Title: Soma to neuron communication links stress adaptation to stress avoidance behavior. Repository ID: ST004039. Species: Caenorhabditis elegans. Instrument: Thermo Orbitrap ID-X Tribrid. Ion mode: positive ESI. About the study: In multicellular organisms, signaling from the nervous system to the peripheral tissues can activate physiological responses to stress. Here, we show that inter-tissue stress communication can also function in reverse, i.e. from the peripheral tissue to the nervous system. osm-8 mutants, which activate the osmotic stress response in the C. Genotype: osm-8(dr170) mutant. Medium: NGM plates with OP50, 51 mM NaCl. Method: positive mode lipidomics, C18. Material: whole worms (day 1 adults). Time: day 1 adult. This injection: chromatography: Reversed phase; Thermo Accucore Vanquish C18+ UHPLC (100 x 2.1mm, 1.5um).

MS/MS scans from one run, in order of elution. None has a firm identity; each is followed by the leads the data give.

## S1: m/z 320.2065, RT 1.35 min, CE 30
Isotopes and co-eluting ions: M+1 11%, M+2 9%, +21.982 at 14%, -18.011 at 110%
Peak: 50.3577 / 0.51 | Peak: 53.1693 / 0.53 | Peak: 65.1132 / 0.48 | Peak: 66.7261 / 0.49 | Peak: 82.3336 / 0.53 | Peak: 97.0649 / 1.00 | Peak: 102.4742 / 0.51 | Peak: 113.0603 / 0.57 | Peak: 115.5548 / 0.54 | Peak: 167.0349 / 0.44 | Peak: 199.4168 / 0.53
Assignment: Tentative composition C15H30NO6+. Some main peaks are unassigned, so the spectrum may be mixed.

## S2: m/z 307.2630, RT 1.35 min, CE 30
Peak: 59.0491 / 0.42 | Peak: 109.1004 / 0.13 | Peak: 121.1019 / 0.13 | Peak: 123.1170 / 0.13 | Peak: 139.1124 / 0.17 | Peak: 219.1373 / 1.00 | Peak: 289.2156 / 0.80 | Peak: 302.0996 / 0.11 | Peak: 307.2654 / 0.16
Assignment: The ion is C20H35O2+. A better scan would help confirm this. Some main peaks are unassigned, so the spectrum may be mixed. The spectrum may be mixed.

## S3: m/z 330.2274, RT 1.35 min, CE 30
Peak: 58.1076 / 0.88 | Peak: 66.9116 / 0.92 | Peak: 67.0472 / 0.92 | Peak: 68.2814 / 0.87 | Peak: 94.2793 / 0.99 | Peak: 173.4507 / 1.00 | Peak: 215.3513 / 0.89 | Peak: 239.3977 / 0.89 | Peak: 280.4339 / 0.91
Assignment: Tentative composition C17H32NO5+. A better scan would help confirm this. Some main peaks are unassigned, so the spectrum may be mixed. The spectrum may be mixed.

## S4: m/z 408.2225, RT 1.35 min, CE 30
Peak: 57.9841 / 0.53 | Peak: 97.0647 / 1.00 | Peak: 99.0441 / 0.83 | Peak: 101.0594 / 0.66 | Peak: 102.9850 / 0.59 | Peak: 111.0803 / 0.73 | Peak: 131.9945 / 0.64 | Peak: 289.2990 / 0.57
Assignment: Tentative composition C18H34NO9+. This ion alone may not settle the call. Estimated probability 0.70. The spectrum may be mixed.
Assigned peaks: 97.0647 = C6H9O+; 99.0441 = C5H7O2+; 101.0594 = C5H9O2+; 111.0803 = C7H11O+

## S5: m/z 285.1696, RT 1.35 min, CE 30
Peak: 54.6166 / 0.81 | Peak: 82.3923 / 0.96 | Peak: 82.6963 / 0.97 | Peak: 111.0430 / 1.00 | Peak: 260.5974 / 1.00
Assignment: Tentative composition C15H25O5+. This ion alone may not settle the call. Some main peaks are unassigned, so the spectrum may be mixed. The spectrum may be mixed.

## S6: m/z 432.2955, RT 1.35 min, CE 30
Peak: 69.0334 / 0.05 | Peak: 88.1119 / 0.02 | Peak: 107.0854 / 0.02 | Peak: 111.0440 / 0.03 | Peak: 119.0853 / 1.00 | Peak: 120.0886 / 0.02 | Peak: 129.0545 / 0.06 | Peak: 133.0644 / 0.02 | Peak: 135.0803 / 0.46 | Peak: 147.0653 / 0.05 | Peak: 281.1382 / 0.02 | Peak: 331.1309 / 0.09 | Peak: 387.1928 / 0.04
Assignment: Tentative composition C22H42NO7+. This ion alone may not settle the call. Estimated probability 0.58. The spectrum may be mixed.
Assigned peaks: 69.0334 = C4H5O+; 119.0853 = C9H11+; 129.0545 = C6H9O3+; 135.0803 = C9H11O+; 147.0653 = C6H11O4+

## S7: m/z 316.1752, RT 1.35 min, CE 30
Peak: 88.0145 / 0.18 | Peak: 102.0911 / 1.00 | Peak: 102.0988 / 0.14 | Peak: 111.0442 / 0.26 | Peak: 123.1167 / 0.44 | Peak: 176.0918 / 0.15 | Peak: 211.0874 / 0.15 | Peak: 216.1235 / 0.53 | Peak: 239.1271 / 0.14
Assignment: Tentative composition C15H26NO6+. Estimated probability 0.81. The spectrum may be mixed.
Assigned peaks: 102.0911 = C5H12NO+; 111.0442 = C6H7O2+; 123.1167 = C9H15+; 176.0918 = C7H14NO4+; 216.1235 = C10H18NO4+; 239.1271 = C13H19O4+ (loss of C2H7NO2)

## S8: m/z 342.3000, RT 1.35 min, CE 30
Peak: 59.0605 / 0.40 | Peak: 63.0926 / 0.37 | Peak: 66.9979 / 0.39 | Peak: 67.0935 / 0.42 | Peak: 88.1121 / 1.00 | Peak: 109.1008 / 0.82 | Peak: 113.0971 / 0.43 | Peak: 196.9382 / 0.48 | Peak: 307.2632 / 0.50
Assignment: Tentative composition C20H40NO3+. The spectrum may be mixed.

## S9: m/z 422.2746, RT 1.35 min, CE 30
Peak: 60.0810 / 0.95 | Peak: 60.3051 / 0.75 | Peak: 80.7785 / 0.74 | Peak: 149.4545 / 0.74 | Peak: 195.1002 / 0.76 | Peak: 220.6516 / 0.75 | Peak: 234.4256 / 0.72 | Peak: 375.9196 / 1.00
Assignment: Tentative composition C20H40NO8+. This ion alone may not settle the call. Some main peaks are unassigned, so the spectrum may be mixed. The spectrum may be mixed.

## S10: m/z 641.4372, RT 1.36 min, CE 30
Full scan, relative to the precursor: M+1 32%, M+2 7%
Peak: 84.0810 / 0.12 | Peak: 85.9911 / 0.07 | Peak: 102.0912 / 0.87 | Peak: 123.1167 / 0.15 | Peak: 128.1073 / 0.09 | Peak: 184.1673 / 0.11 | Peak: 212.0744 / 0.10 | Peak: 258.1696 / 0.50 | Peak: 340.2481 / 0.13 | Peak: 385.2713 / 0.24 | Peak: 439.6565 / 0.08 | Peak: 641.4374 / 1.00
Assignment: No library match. No formula scored well. By mass alone: 123.1167 C9H15+, 102.0912 C5H12NO+, 84.0810 C5H10N+.

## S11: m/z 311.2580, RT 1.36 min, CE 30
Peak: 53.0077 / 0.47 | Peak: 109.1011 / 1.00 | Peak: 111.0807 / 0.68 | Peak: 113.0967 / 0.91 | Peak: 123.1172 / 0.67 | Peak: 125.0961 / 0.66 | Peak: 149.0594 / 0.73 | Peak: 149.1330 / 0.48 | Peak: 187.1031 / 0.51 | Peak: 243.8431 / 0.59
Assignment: Tentatively the lipid FA 19:2;O (C19H34O3, [M+H]+). Estimated probability 0.62. The spectrum may be mixed.
Assigned peaks: 109.1011 = C8H13+; 111.0807 = C7H11O+; 113.0967 = C7H13O+; 123.1172 = C9H15+; 125.0961 = C8H13O+; 149.1330 = C11H17+

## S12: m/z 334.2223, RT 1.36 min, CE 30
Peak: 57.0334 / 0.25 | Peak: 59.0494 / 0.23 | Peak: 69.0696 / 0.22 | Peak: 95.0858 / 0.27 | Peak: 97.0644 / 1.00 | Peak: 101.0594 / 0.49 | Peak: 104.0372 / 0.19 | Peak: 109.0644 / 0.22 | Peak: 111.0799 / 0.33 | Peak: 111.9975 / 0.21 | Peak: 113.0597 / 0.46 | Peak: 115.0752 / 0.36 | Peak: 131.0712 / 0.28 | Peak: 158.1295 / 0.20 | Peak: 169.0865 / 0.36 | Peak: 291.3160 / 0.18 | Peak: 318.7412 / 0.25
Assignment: Ion C16H32NO6+, likely [M+NH4]+ of C16H28O6; structure open. Estimated probability 0.72. The spectrum may be mixed.
Assigned peaks: 57.0334 = C3H5O+; 59.0494 = C3H7O+; 69.0696 = C5H9+; 95.0858 = C7H11+; 97.0644 = C6H9O+; 101.0594 = C5H9O2+; 109.0644 = C7H9O+; 111.0799 = C7H11O+; 113.0597 = C6H9O2+; 115.0752 = C6H11O2+; 169.0865 = C9H13O3+

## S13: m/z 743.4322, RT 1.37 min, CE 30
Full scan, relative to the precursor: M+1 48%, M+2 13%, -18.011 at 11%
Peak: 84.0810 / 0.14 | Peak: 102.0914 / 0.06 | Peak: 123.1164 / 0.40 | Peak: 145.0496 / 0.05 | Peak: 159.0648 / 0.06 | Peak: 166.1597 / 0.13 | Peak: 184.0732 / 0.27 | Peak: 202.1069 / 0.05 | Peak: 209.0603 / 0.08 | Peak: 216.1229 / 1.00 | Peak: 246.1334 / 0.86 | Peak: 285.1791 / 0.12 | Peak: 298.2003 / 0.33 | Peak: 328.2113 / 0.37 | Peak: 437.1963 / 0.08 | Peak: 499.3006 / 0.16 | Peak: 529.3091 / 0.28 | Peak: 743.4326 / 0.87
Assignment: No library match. No formula scored well. By mass alone: 159.0648 C7H11O4+, 145.0496 C6H9O4+, 123.1164 C9H15+, 102.0914 C5H12NO+, 84.0810 C5H10N+.

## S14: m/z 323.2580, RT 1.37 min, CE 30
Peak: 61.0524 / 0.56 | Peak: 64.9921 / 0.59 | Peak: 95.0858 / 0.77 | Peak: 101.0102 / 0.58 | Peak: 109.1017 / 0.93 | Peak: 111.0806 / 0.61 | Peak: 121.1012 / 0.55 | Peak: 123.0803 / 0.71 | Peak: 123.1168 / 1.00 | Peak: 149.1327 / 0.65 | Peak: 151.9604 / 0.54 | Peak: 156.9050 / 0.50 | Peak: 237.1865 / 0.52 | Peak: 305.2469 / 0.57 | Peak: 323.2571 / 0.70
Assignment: Tentative composition C20H35O3+. Estimated probability 0.76. The spectrum may be mixed.
Assigned peaks: 95.0858 = C7H11+; 109.1017 = C8H13+; 111.0806 = C7H11O+; 121.1012 = C9H13+; 123.0803 = C8H11O+; 123.1168 = C9H15+; 149.1327 = C11H17+; 305.2469 = C20H33O2+ (loss of H2O); 323.2571 = C20H35O3+ (precursor)

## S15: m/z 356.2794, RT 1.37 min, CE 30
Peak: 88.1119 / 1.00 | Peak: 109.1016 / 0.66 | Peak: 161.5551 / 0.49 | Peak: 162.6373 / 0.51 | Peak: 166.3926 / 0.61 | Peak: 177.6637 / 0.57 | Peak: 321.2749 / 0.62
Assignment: Tentative composition C20H38NO4+. Some main peaks are unassigned, so the spectrum may be mixed. The spectrum may be mixed.

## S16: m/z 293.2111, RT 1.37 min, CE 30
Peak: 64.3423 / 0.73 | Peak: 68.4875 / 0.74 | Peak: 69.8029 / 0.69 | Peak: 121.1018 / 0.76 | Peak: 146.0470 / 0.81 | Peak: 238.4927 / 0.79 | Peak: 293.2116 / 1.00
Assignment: Tentative composition C18H29O3+. A better scan would help confirm this. Some main peaks are unassigned, so the spectrum may be mixed. The spectrum may be mixed.

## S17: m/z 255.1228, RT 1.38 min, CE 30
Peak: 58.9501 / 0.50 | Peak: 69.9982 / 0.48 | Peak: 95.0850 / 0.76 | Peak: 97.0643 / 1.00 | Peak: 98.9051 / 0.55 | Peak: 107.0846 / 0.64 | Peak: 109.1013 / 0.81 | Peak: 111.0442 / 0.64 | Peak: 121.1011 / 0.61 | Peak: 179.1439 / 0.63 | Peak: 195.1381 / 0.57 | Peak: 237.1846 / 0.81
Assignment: Tentative composition C13H19O5+. A better scan would help confirm this. Estimated probability 0.74. The spectrum may be mixed.
Assigned peaks: 95.0850 = C7H11+; 97.0643 = C6H9O+; 107.0846 = C8H11+; 109.1013 = C8H13+; 111.0442 = C6H7O2+; 121.1011 = C9H13+

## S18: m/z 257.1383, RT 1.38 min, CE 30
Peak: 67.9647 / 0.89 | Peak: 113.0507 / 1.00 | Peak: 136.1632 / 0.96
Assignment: Tentative composition C13H21O5+. A better scan would help confirm this. Some main peaks are unassigned, so the spectrum may be mixed. The spectrum may be mixed.

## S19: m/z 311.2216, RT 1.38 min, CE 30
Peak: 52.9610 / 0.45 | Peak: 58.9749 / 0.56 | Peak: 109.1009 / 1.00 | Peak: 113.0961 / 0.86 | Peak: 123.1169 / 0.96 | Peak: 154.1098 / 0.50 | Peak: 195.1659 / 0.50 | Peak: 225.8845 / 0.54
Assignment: Tentative composition C18H31O4+. A better scan would help confirm this. Estimated probability 0.84. The spectrum may be mixed.
Assigned peaks: 109.1009 = C8H13+; 113.0961 = C7H13O+; 123.1169 = C9H15+

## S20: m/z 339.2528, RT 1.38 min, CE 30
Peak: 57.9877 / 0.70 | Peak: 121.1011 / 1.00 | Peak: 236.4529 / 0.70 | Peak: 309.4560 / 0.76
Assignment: The ion is C20H35O4+. A better scan would help confirm this. Some main peaks are unassigned, so the spectrum may be mixed. The spectrum may be mixed.

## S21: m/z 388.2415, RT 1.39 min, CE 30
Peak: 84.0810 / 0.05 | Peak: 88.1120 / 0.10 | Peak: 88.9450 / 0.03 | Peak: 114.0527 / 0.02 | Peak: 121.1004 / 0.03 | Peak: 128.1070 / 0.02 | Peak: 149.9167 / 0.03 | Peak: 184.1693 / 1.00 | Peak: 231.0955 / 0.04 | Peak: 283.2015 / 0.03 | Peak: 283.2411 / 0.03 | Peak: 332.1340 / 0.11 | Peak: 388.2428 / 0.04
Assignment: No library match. Ranked ion formulas (unconfirmed): C22H34N3OS+ (score 0.62, explains 58%). If right, neutral C22H33N3OS, [M+H]+. Assuming C22H34N3OS+: assigned ions: 231.0955 C13H15N2S+, 184.1693 C11H22NO+, 88.1120 C5H14N+, 84.0810 C5H10N+. The spectrum may be mixed.

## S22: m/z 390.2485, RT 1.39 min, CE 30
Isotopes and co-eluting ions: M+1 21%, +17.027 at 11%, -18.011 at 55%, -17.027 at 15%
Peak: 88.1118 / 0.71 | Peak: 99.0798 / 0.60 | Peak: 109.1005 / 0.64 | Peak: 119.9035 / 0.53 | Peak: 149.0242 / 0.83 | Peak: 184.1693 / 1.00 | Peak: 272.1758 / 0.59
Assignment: Tentative composition C19H36NO7+. This ion alone may not settle the call. Estimated probability 0.71.
Assigned peaks: 88.1118 = C5H14N+; 99.0798 = C6H11O+; 109.1005 = C8H13+; 184.1693 = C11H22NO+; 272.1758 = C18H24O2+•

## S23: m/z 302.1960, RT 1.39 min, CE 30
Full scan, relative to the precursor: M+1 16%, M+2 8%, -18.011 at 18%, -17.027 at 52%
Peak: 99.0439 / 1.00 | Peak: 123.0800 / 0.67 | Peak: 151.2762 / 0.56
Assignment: The ion is C15H28NO5+. A better scan would help confirm this. Estimated probability 0.92.
Assigned peaks: 99.0439 = C5H7O2+; 123.0800 = C8H11O+

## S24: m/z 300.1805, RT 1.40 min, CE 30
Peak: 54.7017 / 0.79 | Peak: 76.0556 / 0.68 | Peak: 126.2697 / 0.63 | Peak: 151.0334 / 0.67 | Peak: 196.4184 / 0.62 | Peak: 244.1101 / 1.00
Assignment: Tentative composition C15H26NO5+. A better scan would help confirm this. Some main peaks are unassigned, so the spectrum may be mixed. The spectrum may be mixed.

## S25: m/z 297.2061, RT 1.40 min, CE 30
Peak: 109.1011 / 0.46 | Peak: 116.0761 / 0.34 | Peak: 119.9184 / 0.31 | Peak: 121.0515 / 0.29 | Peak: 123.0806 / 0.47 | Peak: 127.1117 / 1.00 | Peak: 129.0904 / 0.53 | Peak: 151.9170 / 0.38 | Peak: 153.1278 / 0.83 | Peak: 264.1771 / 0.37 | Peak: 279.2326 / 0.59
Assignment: Tentative composition C17H29O4+. A better scan would help confirm this. Estimated probability 0.76. The spectrum may be mixed.
Candidates for C17H28O4 [M+H]+, with the chance of each: 10-Deoxymethynolide, CCC1OC(=O)C(C)C(O)C(C)CC(C)C(=O)C=CC1C 0.11; not listed 0.89
Assigned peaks: 109.1011 = C8H13+; 123.0806 = C8H11O+; 127.1117 = C8H15O+; 129.0904 = C7H13O2+; 153.1278 = C10H17O+
